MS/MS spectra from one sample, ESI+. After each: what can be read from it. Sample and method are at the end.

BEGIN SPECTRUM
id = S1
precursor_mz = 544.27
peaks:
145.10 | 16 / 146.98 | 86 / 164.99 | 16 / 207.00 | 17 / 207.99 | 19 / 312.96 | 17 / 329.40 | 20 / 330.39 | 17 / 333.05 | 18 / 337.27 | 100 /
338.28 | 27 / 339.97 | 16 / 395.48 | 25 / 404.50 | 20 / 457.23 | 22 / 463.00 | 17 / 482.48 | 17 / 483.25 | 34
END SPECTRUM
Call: Ion formula probably C24H44NNaO9P+. Another ion of the same compound would help confirm this. RT 6.0 min.

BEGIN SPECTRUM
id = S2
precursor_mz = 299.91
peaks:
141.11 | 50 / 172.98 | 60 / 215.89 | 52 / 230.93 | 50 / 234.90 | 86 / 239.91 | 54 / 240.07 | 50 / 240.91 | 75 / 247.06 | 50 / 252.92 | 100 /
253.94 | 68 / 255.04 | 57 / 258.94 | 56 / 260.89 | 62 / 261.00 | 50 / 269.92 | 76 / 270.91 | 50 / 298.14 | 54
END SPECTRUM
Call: Likely inorganic or metal-containing ion. RT 2.1 min.

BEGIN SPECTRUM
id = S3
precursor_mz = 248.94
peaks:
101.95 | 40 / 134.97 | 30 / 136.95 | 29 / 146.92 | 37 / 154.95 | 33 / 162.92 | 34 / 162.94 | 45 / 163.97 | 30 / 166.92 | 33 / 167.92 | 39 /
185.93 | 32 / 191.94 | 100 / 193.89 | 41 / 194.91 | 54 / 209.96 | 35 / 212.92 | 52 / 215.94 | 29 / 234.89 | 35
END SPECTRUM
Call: Likely inorganic or metal-containing ion. RT 1.3 min.

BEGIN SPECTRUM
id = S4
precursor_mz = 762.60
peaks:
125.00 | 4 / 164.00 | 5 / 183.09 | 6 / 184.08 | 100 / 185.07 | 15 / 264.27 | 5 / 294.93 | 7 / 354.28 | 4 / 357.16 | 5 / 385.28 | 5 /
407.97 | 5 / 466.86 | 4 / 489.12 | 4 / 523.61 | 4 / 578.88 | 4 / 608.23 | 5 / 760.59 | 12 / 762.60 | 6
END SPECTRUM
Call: C42H85NO8P+; most likely C42H84NO8P as [M+H]+. No structure assigned. Class: Glycerophospholipids. RT 9.3 min.

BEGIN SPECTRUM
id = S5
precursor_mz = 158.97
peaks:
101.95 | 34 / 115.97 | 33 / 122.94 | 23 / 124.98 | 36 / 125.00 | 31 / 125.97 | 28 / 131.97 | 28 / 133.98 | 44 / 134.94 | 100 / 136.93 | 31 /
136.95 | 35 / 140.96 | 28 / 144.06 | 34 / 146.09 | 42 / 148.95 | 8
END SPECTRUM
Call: Likely inorganic or metal-containing ion. RT 5.3 min.

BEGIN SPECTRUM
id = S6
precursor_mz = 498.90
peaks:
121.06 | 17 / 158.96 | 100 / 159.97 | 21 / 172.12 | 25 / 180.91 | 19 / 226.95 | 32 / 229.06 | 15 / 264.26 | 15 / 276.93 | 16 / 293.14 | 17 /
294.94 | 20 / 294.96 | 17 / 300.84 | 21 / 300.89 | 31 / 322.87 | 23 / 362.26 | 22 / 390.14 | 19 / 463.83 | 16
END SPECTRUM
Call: Likely inorganic or metal-containing ion. RT 8.9 min.

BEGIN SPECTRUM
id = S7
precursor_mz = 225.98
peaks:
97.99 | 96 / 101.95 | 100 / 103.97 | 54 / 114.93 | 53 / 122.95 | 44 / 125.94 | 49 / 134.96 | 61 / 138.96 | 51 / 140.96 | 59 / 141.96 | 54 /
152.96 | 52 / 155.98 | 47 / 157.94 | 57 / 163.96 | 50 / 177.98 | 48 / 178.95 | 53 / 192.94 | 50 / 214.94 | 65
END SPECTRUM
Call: Likely inorganic or metal-containing ion. RT 13.7 min.

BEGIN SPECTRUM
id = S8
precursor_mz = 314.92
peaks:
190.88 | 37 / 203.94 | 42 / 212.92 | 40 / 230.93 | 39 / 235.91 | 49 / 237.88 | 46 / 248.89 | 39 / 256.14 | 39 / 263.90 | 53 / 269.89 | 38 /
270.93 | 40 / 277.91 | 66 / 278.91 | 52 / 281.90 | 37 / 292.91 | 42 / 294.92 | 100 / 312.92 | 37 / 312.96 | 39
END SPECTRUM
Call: Likely inorganic or metal-containing ion. RT 2.0 min.

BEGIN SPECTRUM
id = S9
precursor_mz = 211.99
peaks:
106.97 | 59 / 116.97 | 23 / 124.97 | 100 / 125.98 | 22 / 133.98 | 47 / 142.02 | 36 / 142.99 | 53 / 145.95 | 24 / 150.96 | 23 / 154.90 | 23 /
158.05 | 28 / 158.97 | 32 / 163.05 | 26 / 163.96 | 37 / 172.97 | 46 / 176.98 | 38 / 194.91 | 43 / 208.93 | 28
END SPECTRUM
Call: Likely inorganic or metal-containing ion. RT 4.4 min.

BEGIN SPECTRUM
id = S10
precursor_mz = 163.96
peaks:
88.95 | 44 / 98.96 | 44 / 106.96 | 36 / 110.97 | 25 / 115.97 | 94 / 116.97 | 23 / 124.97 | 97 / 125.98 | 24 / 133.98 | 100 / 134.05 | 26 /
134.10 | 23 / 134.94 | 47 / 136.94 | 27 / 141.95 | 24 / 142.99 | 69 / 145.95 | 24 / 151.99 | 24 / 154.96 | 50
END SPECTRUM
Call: Likely inorganic or metal-containing ion. RT 1.9 min.

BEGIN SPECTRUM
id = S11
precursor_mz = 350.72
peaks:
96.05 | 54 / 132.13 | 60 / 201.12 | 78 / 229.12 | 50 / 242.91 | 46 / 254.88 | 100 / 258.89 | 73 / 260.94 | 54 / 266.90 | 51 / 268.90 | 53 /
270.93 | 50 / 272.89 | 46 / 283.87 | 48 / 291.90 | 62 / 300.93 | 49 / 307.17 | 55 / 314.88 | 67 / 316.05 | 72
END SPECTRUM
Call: Likely inorganic or metal-containing ion. RT 4.2 min.

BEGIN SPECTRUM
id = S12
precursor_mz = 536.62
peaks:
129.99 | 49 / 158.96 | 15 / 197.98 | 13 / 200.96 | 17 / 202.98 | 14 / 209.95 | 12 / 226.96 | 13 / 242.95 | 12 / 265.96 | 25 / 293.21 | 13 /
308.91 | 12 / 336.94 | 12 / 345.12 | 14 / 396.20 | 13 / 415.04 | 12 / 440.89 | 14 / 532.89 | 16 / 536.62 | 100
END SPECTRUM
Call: Likely inorganic or metal-containing ion. RT 10.5 min.

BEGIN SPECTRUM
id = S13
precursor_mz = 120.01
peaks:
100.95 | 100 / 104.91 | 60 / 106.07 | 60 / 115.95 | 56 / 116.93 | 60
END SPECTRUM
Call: Likely inorganic or metal-containing ion. RT 2.2 min.

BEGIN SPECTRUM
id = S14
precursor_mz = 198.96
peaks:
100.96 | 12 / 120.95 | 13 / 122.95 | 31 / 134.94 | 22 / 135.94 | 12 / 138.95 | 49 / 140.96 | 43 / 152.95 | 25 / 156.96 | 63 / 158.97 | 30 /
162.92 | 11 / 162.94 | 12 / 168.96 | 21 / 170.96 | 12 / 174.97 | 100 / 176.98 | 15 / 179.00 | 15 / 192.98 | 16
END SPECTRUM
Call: Likely inorganic or metal-containing ion. RT 1.6 min.

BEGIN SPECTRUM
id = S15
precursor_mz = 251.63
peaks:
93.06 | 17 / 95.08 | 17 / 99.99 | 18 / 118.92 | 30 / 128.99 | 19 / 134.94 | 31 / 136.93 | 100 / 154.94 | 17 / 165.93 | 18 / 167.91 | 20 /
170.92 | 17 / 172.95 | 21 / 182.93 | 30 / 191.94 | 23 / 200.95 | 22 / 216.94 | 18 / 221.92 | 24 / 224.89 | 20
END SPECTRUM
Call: Likely inorganic or metal-containing ion. RT 6.5 min.

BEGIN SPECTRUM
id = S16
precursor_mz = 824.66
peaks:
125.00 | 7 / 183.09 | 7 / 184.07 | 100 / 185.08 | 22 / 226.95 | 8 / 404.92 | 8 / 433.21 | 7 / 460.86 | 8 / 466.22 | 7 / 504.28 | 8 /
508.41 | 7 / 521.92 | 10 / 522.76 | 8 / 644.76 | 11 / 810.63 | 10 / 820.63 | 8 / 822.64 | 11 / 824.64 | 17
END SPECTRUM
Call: A weak lead: PC O-40:4, C48H90NO7P, [M+H]+. RT 9.3 min.

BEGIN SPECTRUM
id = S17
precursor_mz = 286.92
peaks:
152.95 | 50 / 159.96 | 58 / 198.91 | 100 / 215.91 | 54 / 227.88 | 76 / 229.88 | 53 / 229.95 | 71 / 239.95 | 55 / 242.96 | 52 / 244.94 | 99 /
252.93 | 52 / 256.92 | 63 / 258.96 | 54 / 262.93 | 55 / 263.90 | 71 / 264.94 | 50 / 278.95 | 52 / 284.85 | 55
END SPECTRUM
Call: Likely inorganic or metal-containing ion. RT 14.0 min.

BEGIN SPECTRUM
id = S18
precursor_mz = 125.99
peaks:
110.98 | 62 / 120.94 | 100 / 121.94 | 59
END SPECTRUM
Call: Likely inorganic or metal-containing ion. This scan alone may not settle the call. RT 4.4 min.

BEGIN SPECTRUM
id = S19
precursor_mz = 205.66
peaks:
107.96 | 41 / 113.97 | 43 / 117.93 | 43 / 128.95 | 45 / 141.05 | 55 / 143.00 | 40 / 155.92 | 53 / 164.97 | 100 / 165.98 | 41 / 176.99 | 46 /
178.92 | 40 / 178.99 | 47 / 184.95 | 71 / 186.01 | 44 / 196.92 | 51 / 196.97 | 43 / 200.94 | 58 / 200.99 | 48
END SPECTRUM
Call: Likely inorganic or metal-containing ion. RT 2.8 min.

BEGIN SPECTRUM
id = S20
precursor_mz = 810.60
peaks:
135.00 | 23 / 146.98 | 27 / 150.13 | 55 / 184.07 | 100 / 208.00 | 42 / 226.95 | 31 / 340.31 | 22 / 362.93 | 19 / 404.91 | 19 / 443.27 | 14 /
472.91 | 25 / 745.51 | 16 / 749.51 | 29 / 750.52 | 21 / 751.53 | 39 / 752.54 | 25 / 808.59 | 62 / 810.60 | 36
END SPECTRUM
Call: C46H85NO8P+; most likely C46H84NO8P as [M+H]+. No structure assigned. RT 10.2 min.

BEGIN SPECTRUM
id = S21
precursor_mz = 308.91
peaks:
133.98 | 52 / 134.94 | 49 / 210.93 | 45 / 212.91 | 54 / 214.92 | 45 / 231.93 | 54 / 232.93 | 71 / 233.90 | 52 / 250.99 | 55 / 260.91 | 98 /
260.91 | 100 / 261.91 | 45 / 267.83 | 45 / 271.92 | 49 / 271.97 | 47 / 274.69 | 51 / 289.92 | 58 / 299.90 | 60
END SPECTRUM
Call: Likely inorganic or metal-containing ion. RT 1.4 min.

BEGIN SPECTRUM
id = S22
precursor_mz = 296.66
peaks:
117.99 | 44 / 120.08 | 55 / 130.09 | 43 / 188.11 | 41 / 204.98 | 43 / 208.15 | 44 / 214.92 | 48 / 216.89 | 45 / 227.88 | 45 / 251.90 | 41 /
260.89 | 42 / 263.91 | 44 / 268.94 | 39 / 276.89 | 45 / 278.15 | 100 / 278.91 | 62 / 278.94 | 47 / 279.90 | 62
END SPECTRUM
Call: Likely inorganic or metal-containing ion. RT 1.5 min.

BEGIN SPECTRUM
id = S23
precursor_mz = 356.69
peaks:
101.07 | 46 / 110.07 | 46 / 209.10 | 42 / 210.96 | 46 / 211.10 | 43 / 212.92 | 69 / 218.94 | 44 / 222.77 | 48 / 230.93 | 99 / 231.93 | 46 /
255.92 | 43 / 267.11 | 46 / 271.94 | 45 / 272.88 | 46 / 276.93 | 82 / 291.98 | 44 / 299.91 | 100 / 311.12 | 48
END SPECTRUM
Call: Likely inorganic or metal-containing ion. RT 2.0 min.

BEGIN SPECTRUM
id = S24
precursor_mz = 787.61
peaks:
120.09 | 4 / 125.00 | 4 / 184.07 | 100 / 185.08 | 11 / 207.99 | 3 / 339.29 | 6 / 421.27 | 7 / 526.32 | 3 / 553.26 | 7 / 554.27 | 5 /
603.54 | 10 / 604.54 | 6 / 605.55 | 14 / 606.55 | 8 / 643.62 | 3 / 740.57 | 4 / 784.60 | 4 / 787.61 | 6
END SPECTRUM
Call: Ion formula probably C44H85NO8P+. The selected precursor is its M+1 isotope peak. RT 7.9 min.

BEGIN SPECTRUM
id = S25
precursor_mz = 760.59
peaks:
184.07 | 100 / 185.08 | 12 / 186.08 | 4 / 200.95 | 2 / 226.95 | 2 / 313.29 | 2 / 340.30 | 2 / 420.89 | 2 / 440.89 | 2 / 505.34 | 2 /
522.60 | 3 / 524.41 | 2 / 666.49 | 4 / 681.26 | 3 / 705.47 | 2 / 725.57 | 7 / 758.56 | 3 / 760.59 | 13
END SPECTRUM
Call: C42H83NO8P+; most likely C42H82NO8P as [M+H]+. No structure assigned. Class: Glycerophospholipids. RT 8.8 min.

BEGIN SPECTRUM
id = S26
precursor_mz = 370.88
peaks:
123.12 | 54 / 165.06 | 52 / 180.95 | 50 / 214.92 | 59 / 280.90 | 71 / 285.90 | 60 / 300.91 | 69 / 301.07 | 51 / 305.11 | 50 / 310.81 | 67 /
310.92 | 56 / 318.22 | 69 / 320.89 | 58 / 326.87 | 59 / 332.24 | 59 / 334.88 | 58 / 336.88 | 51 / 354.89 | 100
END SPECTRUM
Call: Likely inorganic or metal-containing ion. RT 5.3 min.

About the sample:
Organism: Homo sapiens
MS platform: maXis
Material: sputum
Clinical group: cystic fibrosis
Extract: ethyl acetate then methanol
Method: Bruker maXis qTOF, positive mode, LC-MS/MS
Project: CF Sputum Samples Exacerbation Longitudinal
